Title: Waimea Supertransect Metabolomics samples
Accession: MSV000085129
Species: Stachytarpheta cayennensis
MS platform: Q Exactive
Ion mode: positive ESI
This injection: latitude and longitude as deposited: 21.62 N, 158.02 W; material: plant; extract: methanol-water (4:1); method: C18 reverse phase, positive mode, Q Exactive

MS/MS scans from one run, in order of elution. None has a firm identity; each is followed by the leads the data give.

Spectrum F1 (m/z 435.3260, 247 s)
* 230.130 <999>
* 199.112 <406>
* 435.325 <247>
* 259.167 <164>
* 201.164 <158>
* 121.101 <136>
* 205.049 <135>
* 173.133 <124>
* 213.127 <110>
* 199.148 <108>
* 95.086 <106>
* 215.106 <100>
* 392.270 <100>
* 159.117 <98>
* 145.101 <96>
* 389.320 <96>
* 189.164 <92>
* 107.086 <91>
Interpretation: Best ion formula, uncertain: C30H43O2+. (p = 0.75).
Annotated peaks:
- 435.325 C30H43O2+ (precursor)
- 389.320 C29H41+ loss of CH2O2
- 230.130 C15H18O2+•
- 215.106 C14H15O2+
- 213.127 C15H17O+
- 201.164 C15H21+
- 199.148 C15H19+
- 199.112 C14H15O+
- 189.164 C14H21+
- 173.133 C13H17+
- 159.117 C12H15+
- 145.101 C11H13+
- 121.101 C9H13+
- 107.086 C8H11+
- 95.086 C7H11+

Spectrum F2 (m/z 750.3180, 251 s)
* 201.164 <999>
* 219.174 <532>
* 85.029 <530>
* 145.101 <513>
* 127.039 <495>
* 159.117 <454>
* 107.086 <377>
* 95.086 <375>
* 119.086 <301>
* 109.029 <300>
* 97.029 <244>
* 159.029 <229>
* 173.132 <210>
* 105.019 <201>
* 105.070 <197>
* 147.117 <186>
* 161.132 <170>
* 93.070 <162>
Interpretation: C33H52NO18+; most likely C33H48O18 as [M+NH4]+. No structure assigned. (p = 0.90).
Annotated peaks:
- 219.174 C15H23O+
- 201.164 C15H21+
- 173.132 C13H17+
- 161.132 C12H17+
- 159.117 C12H15+
- 159.029 C6H7O5+
- 147.117 C11H15+
- 145.101 C11H13+
- 127.039 C6H7O3+
- 119.086 C9H11+
- 109.029 C6H5O2+
- 107.086 C8H11+
- 105.070 C8H9+
- 105.019 C3H5O4+
- 97.029 C5H5O2+
- 95.086 C7H11+
- 93.070 C7H9+
- 85.029 C4H5O2+

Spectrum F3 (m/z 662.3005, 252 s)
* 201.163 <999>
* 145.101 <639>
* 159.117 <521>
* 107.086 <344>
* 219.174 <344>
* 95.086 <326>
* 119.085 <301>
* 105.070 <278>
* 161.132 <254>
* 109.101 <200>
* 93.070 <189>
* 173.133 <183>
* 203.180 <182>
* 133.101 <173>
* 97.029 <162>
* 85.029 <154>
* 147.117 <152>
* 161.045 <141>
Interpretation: Candidate ion formulas, none certain: C30H48NO15+ (95% of fragment height). If right, neutral C30H44O15, [M+NH4]+. If C30H48NO15+: fragments: 219.174 C15H23O+, 203.180 C15H23+, 201.163 C15H21+, 173.133 C13H17+, 161.132 C12H17+, 161.045 C6H9O5+, 159.117 C12H15+, 147.117 C11H15+, 145.101 C11H13+, 133.101 C10H13+, 119.085 C9H11+, 109.101 C8H13+, 107.086 C8H11+, 105.070 C8H9+, 97.029 C5H5O2+, 95.086 C7H11+, 93.070 C7H9+, 85.029 C4H5O2+.

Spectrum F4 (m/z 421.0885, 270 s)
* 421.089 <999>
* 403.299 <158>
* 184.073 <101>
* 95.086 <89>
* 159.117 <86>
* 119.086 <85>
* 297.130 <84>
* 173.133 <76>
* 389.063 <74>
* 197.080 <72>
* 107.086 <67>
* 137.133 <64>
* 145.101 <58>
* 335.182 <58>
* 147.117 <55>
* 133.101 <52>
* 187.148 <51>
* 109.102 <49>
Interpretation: Precursor loses CH4O to 389.063. Small ions: 173.133 C13H17+, 159.117 C12H15+, 147.117 C11H15+, 145.101 C11H13+, 137.133 C10H17+, 133.101 C10H13+, 119.086 C9H11+, 109.102 C8H13+, 107.086 C8H11+, 95.086 C7H11+.

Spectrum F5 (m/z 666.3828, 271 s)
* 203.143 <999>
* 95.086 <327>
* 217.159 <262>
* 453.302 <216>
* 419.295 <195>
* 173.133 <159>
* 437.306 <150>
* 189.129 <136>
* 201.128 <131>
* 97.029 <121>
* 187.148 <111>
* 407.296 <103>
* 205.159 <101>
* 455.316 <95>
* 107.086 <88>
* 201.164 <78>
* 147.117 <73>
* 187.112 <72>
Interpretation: Small ions: 173.133 C13H17+, 147.117 C11H15+, 107.086 C8H11+, 95.086 C7H11+.

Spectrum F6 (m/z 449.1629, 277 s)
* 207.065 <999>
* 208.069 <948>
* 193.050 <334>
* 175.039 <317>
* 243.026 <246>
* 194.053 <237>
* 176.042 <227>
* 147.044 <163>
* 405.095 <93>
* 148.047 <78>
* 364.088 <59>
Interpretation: Best ion formula, uncertain: C22H26NO9+. What was isolated is the M+1 isotope of that ion. (p = 0.63)

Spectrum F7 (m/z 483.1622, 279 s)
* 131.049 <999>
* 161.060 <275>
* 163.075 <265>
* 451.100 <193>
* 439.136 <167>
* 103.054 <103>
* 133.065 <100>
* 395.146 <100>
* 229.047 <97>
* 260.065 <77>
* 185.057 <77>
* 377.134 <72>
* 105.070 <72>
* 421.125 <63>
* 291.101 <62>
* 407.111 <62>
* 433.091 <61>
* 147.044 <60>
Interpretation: C24H28NaO9+; most likely C24H28O9 as [M+Na]+. No structure assigned. This scan alone may not settle the call. (p = 0.89).
Annotated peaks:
- 439.136 C22H24NaO8+ loss of C2H4O
- 421.125 C22H22NaO7+ loss of C2H6O2
- 407.111 C21H20NaO7+ loss of C3H8O2
- 395.146 C21H24NaO6+ loss of C3H4O3
- 291.101 C19H15O3+
- 229.047 C11H10NaO4+
- 185.057 C10H10NaO2+
- 163.075 C10H11O2+
- 161.060 C10H9O2+
- 147.044 C9H7O2+
- 133.065 C9H9O+
- 131.049 C9H7O+
- 105.070 C8H9+
- 103.054 C8H7+
Chance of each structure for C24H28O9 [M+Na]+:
- COc1cc(C(O)C(COC(C)=O)Oc2ccc(C=CCOC(C)=O)cc2OC)ccc1O: 0.40
- COc1cc(C(O)C(COC(C)=O)Oc2ccc(C=CCOC(C)=O)cc2)cc(OC)c1O: 0.03
- none of these: 0.57

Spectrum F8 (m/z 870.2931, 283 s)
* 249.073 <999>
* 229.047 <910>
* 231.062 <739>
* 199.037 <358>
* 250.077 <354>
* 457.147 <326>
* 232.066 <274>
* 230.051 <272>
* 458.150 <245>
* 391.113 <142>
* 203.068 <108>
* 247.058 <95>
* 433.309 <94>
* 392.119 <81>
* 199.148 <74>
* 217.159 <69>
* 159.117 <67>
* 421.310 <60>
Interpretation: Small ions: 159.117 C12H15+.

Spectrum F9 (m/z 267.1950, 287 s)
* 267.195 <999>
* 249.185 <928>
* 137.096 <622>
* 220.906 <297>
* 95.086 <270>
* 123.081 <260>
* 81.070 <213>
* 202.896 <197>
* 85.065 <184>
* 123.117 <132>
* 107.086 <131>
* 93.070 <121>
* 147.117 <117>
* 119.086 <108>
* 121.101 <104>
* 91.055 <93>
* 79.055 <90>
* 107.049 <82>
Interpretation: C16H27O3+; most likely C16H26O3 as [M+H]+. No structure assigned. (p = 0.79).
Annotated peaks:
- 267.195 C16H27O3+ (precursor)
- 249.185 C16H25O2+ loss of H2O
- 147.117 C11H15+
- 137.096 C9H13O+
- 123.117 C9H15+
- 123.081 C8H11O+
- 121.101 C9H13+
- 119.086 C9H11+
- 107.086 C8H11+
- 107.049 C7H7O+
- 95.086 C7H11+
- 93.070 C7H9+
- 91.055 C7H7+
- 85.065 C5H9O+
- 81.070 C6H9+
- 79.055 C6H7+
Chance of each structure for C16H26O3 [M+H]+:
- 9-(5-propylfuran-2-yl)nonanoic acid, CCCc1ccc(CCCCCCCCC(=O)O)o1: 0.24
- 5-Butyl-2-furanoctanoic acid, CCCCc1ccc(CCCCCCCC(=O)O)o1: 0.13
- none of these: 0.63

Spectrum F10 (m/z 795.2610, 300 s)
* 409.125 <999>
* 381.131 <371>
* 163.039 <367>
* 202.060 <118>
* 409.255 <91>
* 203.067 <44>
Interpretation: Best ion formula, uncertain: C42H44NaO14+. (p = 0.67).
Annotated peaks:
- 409.125 C21H22NaO7+
- 381.131 C20H22NaO6+
- 202.060 C10H11NaO3+•
- 163.039 C9H7O3+

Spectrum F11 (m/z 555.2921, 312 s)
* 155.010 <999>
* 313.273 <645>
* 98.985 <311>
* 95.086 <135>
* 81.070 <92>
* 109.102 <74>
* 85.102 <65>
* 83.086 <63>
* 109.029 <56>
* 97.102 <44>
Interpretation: Likely the lipid LPI 16:0 (C25H49O12P, [M+H-H2O]+). (p = 0.81).
Annotated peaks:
- 313.273 C19H37O3+
- 155.010 C3H8O5P+
- 109.102 C8H13+
- 109.029 C6H5O2+
- 98.985 H4O4P+
- 97.102 C7H13+
- 95.086 C7H11+
- 85.102 C6H13+
- 83.086 C6H11+
- 81.070 C6H9+

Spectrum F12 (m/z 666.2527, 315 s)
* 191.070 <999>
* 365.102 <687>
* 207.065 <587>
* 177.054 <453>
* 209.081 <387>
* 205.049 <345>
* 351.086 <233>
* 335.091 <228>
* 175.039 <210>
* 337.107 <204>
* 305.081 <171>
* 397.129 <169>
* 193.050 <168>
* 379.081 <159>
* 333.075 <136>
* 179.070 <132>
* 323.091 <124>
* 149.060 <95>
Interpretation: C35H40NO12+; most likely C35H36O12 as [M+NH4]+. No structure assigned. (p = 0.71).
Annotated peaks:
- 397.129 C22H21O7+
- 379.081 C21H15O7+
- 365.102 C21H17O6+
- 351.086 C20H15O6+
- 337.107 C20H17O5+
- 335.091 C20H15O5+
- 333.075 C20H13O5+
- 323.091 C19H15O5+
- 305.081 C19H13O4+
- 209.081 C11H13O4+
- 207.065 C11H11O4+
- 205.049 C11H9O4+
- 193.050 C10H9O4+
- 191.070 C11H11O3+
- 179.070 C10H11O3+
- 177.054 C10H9O3+
- 175.039 C10H7O3+
- 149.060 C9H9O2+

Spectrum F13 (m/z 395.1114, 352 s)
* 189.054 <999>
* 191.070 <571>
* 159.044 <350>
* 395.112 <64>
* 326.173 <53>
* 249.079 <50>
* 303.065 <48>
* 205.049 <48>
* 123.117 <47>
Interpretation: Best ion formula, uncertain: C22H19O7+. (p = 0.87).
Annotated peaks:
- 395.112 C22H19O7+ (precursor)
- 303.065 C19H11O4+ loss of C3H8O3
- 191.070 C11H11O3+
- 189.054 C11H9O3+
- 159.044 C10H7O2+
Chance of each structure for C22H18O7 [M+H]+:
- COC1CC(=O)c2cccc3c2C12Oc1cccc4c1C(O3)(O2)C(OC)CC4=O (in silico): 0.10
- none of these: 0.90

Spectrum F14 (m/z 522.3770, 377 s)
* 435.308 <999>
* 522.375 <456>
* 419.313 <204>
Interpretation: Best ion formula, uncertain: C28H53NNaO6+. This scan alone may not settle the call. (p = 0.78).
Annotated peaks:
- 522.375 C28H53NNaO6+ (precursor)
- 435.308 C24H44NaO5+ loss of C4H9NO
- 419.313 C24H44NaO4+

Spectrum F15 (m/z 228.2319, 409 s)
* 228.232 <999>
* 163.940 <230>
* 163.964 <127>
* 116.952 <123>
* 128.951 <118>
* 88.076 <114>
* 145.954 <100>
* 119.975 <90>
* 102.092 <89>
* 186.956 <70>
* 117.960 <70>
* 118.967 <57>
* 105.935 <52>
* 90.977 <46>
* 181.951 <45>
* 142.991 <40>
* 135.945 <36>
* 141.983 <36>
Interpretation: Reads as inorganic or metal-containing ion. (p = 0.80)

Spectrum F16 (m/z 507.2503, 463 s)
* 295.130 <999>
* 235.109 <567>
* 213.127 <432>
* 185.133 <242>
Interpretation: Candidate ion formulas, none certain: C27H40O7P+ (83% of fragment height).
